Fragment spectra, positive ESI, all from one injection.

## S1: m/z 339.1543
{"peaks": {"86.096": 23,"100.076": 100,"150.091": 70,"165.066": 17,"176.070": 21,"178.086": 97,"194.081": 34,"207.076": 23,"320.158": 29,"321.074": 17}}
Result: C16H23N2O6+; most likely C16H22N2O6 as [M+H]+. No structure assigned. Confidence 0.83. RT = 207 s.
Assigned peaks: 86.096: C5H12N+; 100.076: C5H10NO+; 150.091: C9H12NO+ (C7H11NO5 lost); 165.066: C8H9N2O2+ (C8H14O4 lost); 176.070: C10H10NO2+ (C6H13NO4 lost); 178.086: C10H12NO2+ (C6H11NO4 lost); 194.081: C10H12NO3+ (C6H11NO3 lost); 207.076: C10H11N2O3+ (C6H12O3 lost)

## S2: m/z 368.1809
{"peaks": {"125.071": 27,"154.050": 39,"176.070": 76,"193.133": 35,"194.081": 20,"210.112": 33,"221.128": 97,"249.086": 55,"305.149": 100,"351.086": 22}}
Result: Tentative composition C17H26N3O6+. Confidence 0.83. RT = 224 s.
Assigned peaks: 125.071: C6H9N2O+; 154.050: C7H8NO3+; 176.070: C10H10NO2+ (C7H16N2O4 lost); 193.133: C11H17N2O+ (C6H9NO5 lost); 194.081: C10H12NO3+ (C7H14N2O3 lost); 210.112: C11H16NO3+ (C6H10N2O3 lost); 221.128: C12H17N2O2+ (C5H9NO4 lost); 249.086: C12H13N2O4+ (C5H13NO2 lost); 305.149: C16H21N2O4+ (CH5NO2 lost)

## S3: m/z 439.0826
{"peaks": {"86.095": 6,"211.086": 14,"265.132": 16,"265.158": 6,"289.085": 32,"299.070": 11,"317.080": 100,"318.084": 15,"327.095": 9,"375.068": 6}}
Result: Tentative composition C23H19O7S+. Confidence 0.62. RT = 259 s.
Assigned peaks: 289.085: C19H13O3+ (C4H6O4S lost); 299.070: C20H11O3+ (C3H8O4S lost); 317.080: C20H13O4+ (C3H6O3S lost); 375.068: C22H15O4S+ (CH2O2 + H2O lost)

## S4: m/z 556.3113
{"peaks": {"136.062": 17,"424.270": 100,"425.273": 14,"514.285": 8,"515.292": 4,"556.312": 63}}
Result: Mass differences fit C5H8O4 to 424.270. By mass alone: 136.062 C5H6N5+. Often a marker: 136.062 (protonated adenine); isomers are possible. No confident formula. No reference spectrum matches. RT = 285 s

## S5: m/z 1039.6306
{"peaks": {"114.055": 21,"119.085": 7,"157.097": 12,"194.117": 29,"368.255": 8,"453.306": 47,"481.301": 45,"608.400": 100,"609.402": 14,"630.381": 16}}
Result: By mass alone: 157.097 C7H13N2O2+, 119.085 C9H11+, 114.055 C5H8NO2+. No confident formula. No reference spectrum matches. RT = 347 s

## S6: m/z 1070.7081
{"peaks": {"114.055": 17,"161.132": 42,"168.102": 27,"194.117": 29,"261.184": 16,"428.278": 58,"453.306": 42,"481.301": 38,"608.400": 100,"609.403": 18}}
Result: By mass alone: 161.132 C12H17+, 114.055 C5H8NO2+. No confident formula. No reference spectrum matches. RT = 349 s

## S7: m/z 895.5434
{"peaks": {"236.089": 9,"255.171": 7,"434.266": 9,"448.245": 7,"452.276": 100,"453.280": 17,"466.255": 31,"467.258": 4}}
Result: Tentative composition C52H76N2NaO9+. Another ion of the same compound would help confirm this. Confidence 0.68. RT = 381 s.
Assigned peaks: 236.089: C10H15NNaO4+; 255.171: C16H24NaO+; 434.266: C26H37NNaO3+; 448.245: C26H35NNaO4+; 452.276: C26H39NNaO4+; 466.255: C26H37NNaO5+

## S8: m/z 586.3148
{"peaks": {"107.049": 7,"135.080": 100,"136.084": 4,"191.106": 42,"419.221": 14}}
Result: Tentatively CC(C)(c1ccc(O)cc1)c1ccc(OCC(O)COc2ccc(C(C)(C)c3ccc(OCC4CO4)cc3)cc2)cc1 (C36H40O6, [M+NH4]+). Confidence 0.57. RT = 425 s.
Chance of each structure for C36H40O6 [M+NH4]+: 0.57 CC(C)(c1ccc(O)cc1)c1ccc(OCC(O)COc2ccc(C(C)(C)c3ccc(OCC4CO4)cc3)cc2)cc1; 0.12 CC1(C)c2ccc(cc2)OCC(O)COc2ccc(cc2)C(C)(C)c2ccc(cc2)OCC(O)COc2ccc1cc2; 0.31 none of these
Assigned peaks: 107.049: C7H7O+; 135.080: C9H11O+; 191.106: C12H15O2+; 419.221: C27H31O4+ (C9H13NO2 lost)

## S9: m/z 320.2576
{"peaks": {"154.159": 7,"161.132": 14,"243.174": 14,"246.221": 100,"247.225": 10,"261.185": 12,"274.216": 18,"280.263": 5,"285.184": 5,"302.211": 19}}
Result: C20H34NO2+; most likely C20H33NO2 as [M+H]+. No structure assigned. Confidence 0.84. RT = 449 s.
Assigned peaks: 154.159: C10H20N+ (C10H14O2 lost); 161.132: C12H17+ (C8H17NO2 lost); 243.174: C17H23O+ (C3H11NO lost); 246.221: C17H28N+ (C3H6O2 lost); 261.185: C17H25O2+ (C3H9N lost); 274.216: C18H28NO+ (C2H6O lost)

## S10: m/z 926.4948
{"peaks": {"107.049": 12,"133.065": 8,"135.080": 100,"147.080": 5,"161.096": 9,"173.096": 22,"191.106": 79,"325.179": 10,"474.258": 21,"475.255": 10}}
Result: By mass alone: 135.080 C9H11O+, 107.049 C7H7O+. No confident formula. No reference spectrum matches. RT = 500 s

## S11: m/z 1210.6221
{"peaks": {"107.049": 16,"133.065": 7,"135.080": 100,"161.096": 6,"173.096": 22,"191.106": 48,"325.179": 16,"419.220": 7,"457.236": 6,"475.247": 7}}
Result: By mass alone: 135.080 C9H11O+, 107.049 C7H7O+. No confident formula. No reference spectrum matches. RT = 531 s

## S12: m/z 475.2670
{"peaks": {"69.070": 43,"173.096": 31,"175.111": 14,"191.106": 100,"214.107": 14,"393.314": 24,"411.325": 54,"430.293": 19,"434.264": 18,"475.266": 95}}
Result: By mass alone: 69.070 C5H9+. No confident formula. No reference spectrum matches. RT = 537 s

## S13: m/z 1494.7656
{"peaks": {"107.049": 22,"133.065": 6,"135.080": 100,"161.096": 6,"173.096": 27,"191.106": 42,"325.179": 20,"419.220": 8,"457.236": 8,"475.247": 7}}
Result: By mass alone: 135.080 C9H11O+, 107.049 C7H7O+. No confident formula. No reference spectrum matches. RT = 551 s

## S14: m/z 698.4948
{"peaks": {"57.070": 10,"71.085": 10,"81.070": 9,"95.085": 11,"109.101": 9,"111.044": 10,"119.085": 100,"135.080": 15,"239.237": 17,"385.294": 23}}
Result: By mass alone: 135.080 C9H11O+, 119.085 C9H11+, 111.044 C6H7O2+, 109.101 C8H13+, 95.085 C7H11+, 81.070 C6H9+, 71.085 C5H11+, 57.070 C4H9+. No confident formula. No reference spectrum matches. RT = 588 s

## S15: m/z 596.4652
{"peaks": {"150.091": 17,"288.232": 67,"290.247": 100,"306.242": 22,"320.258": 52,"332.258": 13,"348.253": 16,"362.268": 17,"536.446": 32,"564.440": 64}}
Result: Tentative composition C38H62NO4+. Confidence 0.58. RT = 597 s.
Assigned peaks: 150.091: C9H12NO+; 288.232: C19H30NO+; 290.247: C19H32NO+; 306.242: C19H32NO2+; 320.258: C20H34NO2+; 332.258: C21H34NO2+; 348.253: C21H34NO3+; 362.268: C22H36NO3+; 536.446: C36H58NO2+ (C2H4O2 lost); 564.440: C37H58NO3+ (CH4O lost)

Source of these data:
Organism or sample type: Alternaria
Mass spectrometer: Q Exactive
Material: fungal culture extract
Extract: ethyl acetate
Method: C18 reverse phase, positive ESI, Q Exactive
Time: 3 weeks
Data set: Chemical and Genetic Fungal Diversity
MassIVE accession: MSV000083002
